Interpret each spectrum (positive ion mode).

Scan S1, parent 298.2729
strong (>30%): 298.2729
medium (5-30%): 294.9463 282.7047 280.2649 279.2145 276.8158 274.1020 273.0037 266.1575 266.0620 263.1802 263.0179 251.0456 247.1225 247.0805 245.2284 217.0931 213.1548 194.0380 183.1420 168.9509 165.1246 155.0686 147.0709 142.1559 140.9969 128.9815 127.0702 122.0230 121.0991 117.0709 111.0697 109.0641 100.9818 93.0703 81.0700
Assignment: Best ion formula, uncertain: C18H36NO2+. Some main peaks are unassigned, so the spectrum may be mixed. RT 6.6 min.

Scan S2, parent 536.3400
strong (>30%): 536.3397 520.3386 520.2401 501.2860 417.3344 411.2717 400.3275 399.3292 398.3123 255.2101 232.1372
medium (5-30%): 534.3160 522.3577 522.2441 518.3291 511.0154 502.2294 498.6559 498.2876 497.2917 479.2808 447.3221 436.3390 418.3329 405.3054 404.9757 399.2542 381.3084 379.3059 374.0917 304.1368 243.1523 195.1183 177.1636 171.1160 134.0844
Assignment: Best ion formula, uncertain: C30H50NO5S+. This scan alone may not settle the call. RT 6.6 min.

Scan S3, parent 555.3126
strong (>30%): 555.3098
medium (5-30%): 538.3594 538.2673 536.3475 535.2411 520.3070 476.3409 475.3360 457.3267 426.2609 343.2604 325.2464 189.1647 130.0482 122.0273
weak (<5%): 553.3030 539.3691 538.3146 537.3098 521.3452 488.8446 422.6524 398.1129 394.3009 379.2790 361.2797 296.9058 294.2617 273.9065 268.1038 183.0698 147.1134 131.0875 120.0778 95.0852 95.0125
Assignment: Losses from the precursor: C6H8O6 to 379.2790. Low-mass fragments fit 95.0852 C7H11+, 95.0125 C5H3O2+. Formula: undetermined. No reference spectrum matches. RT 6.6 min.

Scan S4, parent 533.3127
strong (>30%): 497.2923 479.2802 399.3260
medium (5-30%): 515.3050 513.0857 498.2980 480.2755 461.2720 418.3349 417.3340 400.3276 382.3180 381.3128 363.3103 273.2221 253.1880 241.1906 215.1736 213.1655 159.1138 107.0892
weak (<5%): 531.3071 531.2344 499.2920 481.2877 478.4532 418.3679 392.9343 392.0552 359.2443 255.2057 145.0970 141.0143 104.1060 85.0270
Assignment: [M+H]+ of C27H48O8S; a weak lead is 5b-Cyprinol sulfate, CC(CCCC(CO)COS(=O)(=O)O)C1CCC2C3C(O)CC4CC(O)CCC4(C)C3CC(O)C12C or something close to it. RT 6.6 min.
Assigned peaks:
m/z 85.0270 C4H5O2+
m/z 213.1655 C13H25S+
m/z 273.2221 C16H33OS+
m/z 363.3103 C20H43O5+ loss of C7H6O3S
m/z 399.3260 C24H47O2S+ loss of C3H2O6
m/z 417.3340 C24H49O3S+ loss of C3O5
m/z 461.2720 C27H41O4S+ loss of H8O4
m/z 479.2802 C27H43O5S+ loss of 3 H2O
m/z 497.2923 C27H45O6S+ loss of 2 H2O

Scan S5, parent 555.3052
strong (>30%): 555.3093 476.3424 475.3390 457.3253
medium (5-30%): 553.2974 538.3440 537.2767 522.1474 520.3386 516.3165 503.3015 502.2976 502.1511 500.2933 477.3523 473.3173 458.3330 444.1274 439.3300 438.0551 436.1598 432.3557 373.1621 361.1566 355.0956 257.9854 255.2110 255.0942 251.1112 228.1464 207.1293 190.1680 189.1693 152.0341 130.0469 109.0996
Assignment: Losses from the precursor: HPO3 to 475.3390, H3PO4 to 457.3253. Formula: undetermined. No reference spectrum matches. RT 6.6 min.

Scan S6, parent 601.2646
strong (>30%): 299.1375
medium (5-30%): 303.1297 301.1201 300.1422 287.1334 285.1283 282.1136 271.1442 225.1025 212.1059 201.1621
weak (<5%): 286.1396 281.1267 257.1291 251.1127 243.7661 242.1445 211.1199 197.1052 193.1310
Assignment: Best ion formula, uncertain: C33H37N4O7+. Class: Tetrapyrroles and derivatives. RT 6.7 min.
Assigned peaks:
m/z 193.1310 C11H17N2O+
m/z 197.1052 C13H13N2+
m/z 201.1621 C15H21+
m/z 212.1059 C14H14NO+
m/z 257.1291 C20H17+
m/z 271.1442 C16H19N2O2+
m/z 281.1267 C17H17N2O2+
m/z 285.1283 C12H19N3O5+•
m/z 287.1334 C11H19N4O5+
m/z 299.1375 C17H19N2O3+
m/z 301.1201 C21H17O2+

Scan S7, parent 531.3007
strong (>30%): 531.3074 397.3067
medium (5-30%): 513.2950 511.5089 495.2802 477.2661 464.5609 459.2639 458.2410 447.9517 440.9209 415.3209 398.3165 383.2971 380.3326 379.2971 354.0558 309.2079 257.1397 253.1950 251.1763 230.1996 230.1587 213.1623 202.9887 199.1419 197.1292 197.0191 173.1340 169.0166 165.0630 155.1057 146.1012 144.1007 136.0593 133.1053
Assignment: Losses from the precursor: 2 H2O to 495.2802, 3 H2O to 477.2661. Formula: undetermined. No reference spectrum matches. RT 6.8 min.

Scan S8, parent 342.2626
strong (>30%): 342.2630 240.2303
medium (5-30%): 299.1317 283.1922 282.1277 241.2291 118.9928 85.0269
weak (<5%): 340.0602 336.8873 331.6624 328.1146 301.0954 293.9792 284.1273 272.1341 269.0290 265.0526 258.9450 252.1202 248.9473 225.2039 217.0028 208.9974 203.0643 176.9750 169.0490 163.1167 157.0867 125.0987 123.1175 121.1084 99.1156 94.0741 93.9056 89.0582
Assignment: Best ion formula, uncertain: C19H36NO4+. RT 6.8 min.
Assigned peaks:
m/z 85.0269 C4H5O2+
m/z 99.1156 C7H15+
m/z 169.0490 C8H9O4+ loss of C11H27N
m/z 240.2303 C15H30NO+ loss of C4H6O3
m/z 342.2630 precursor

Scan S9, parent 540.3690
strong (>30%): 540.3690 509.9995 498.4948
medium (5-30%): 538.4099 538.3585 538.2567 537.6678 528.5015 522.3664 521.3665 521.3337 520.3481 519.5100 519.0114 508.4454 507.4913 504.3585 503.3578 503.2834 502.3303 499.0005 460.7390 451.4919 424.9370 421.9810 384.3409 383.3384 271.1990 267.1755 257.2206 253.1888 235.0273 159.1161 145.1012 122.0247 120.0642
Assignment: Best ion formula, uncertain: C30H54NO5S+. This scan alone may not settle the call. Some main peaks are unassigned, so the spectrum may be mixed. RT 6.8 min.

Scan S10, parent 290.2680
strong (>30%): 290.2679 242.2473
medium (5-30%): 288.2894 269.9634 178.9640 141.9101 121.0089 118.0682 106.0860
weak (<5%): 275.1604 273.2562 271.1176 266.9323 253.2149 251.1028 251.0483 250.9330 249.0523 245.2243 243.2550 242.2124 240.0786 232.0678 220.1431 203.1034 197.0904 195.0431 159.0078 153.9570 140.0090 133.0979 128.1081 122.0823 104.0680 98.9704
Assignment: Best ion formula, uncertain: C16H36NO3+. RT 6.9 min.
Assigned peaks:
m/z 106.0860 C4H12NO2+ loss of C12H24O
m/z 242.2473 C15H32NO+ loss of CH4O2
m/z 290.2679 precursor

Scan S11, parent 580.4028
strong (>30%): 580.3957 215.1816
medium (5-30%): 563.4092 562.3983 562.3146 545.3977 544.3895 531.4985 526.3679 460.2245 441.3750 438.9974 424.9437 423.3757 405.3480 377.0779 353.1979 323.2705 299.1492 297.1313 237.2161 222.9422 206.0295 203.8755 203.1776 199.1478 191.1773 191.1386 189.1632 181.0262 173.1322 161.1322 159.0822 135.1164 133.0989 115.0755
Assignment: Losses from the precursor: 3 H2O to 526.3679. Low-mass fragments fit 173.1322 C13H17+, 161.1322 C12H17+, 135.1164 C10H15+, 115.0755 C6H11O2+. Formula: undetermined. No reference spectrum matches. RT 6.9 min.

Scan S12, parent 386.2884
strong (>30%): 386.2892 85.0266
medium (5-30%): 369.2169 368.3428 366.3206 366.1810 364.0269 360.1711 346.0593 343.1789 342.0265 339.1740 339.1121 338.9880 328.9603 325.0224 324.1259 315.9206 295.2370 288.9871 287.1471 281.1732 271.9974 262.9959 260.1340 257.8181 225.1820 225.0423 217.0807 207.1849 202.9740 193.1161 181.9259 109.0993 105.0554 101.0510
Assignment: Best ion formula, uncertain: C21H40NO5+. This scan alone may not settle the call. Some main peaks are unassigned, so the spectrum may be mixed. RT 6.9 min.

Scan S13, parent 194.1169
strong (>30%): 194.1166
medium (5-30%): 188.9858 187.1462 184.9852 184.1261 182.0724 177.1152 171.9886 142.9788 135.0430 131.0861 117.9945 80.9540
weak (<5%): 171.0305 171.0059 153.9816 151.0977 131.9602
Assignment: Likely formula C11H15NO2 ([M+H]+, ion C11H16NO2+). RT 6.9 min.

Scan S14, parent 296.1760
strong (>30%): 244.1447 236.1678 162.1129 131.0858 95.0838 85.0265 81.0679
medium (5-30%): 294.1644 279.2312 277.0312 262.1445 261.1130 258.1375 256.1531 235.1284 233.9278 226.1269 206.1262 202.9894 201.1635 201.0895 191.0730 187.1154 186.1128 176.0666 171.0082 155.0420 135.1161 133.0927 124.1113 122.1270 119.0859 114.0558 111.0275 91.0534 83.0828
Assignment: Low-mass fragments fit 135.1161 C10H15+, 131.0858 C10H11+, 124.1113 C8H14N+, 119.0859 C9H11+, 91.0534 C7H7+. Often a marker: 91.0534 (benzyl or tropylium); isomers are possible. Formula: undetermined. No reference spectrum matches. RT 6.9 min.

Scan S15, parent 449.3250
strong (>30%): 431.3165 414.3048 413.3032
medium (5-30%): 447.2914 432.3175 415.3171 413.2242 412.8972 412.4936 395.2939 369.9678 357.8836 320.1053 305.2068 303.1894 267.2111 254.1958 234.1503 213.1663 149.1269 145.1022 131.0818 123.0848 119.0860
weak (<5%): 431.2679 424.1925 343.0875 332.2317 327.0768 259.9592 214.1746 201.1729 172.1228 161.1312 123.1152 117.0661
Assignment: The ion is C27H45O5+. RT 6.9 min.

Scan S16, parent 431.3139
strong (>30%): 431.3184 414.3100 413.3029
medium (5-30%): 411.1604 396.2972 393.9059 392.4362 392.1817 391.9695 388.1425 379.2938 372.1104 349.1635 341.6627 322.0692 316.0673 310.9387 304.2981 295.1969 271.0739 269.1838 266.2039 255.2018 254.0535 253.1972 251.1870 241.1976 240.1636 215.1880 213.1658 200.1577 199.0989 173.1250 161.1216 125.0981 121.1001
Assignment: Best ion formula, uncertain: C27H43O4+. RT 6.9 min.
Assigned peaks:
m/z 121.1001 C9H13+
m/z 413.3029 C27H41O3+ loss of H2O
m/z 414.3100 C27H42O3+•

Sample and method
Source: Mus musculus
Acquired on: maXis
Sample: health: autism spectrum disorder model
Dataset: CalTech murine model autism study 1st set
